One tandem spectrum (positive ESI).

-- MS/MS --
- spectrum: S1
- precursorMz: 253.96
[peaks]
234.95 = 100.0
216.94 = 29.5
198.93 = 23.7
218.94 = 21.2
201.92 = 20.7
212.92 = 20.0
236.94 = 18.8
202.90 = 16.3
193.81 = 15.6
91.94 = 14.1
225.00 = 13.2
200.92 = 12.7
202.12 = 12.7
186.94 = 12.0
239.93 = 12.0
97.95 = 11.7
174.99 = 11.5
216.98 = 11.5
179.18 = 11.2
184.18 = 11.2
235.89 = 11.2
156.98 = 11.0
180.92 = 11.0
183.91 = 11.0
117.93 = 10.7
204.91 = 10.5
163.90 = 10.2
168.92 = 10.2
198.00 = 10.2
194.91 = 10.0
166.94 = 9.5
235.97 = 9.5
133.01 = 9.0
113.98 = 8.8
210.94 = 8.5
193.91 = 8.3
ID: Reads as inorganic or metal-containing ion. It comes off at 1.2 min.

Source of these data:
Species named by the depositors: Bryozoan and Tunicates
Acquired on: maXis
Preparation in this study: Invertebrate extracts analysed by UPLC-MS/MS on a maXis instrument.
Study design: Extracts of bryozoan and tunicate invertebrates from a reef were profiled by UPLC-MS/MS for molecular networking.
Sample metadata: method: UPLC-MS/MS, maXis; material: invertebrate extract (bryozoan or tunicate)
Study: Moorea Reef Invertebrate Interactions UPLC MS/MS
